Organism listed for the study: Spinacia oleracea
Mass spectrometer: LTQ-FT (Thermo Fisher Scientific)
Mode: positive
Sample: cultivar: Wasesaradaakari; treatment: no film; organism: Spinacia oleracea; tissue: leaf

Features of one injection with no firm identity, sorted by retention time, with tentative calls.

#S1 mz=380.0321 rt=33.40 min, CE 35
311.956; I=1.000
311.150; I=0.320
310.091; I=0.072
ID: Likely inorganic or metal-containing ion. This scan alone may not settle the call.

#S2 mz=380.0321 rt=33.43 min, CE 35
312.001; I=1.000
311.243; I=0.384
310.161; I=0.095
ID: Likely inorganic or metal-containing ion. This scan alone may not settle the call.

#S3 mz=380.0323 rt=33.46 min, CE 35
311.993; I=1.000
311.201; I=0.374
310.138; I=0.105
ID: Likely inorganic or metal-containing ion. This scan alone may not settle the call.

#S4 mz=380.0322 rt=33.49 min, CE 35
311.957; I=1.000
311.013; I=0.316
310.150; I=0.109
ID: Likely inorganic or metal-containing ion. This scan alone may not settle the call.

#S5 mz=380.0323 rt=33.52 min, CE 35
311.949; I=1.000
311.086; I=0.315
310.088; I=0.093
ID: Likely inorganic or metal-containing ion. This scan alone may not settle the call.

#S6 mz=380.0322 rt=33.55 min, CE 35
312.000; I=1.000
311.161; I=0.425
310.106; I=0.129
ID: Likely inorganic or metal-containing ion. This scan alone may not settle the call.

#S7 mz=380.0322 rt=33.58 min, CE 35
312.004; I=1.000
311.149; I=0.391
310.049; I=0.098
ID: Likely inorganic or metal-containing ion. This scan alone may not settle the call.

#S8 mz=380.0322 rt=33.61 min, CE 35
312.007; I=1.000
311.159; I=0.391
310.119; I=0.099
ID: Likely inorganic or metal-containing ion. This scan alone may not settle the call.

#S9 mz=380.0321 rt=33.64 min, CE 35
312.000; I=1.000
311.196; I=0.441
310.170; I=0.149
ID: Likely inorganic or metal-containing ion. This scan alone may not settle the call.

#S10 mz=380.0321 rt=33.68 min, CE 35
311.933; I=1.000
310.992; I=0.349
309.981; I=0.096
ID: Likely inorganic or metal-containing ion. This scan alone may not settle the call.

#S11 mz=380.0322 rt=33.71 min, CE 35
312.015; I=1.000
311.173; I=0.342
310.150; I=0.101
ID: Likely inorganic or metal-containing ion. This scan alone may not settle the call.

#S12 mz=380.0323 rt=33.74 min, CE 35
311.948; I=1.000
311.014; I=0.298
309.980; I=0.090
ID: Likely inorganic or metal-containing ion. This scan alone may not settle the call.

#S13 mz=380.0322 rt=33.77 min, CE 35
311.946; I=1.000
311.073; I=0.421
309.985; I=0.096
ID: Likely inorganic or metal-containing ion. This scan alone may not settle the call.

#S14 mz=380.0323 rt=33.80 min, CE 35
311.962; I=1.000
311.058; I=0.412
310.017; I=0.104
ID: Likely inorganic or metal-containing ion. This scan alone may not settle the call.

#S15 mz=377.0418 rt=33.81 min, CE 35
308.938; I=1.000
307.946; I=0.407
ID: Likely inorganic or metal-containing ion. This scan alone may not settle the call.

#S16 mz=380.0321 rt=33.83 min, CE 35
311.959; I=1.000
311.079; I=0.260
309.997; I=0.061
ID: Likely inorganic or metal-containing ion. This scan alone may not settle the call.
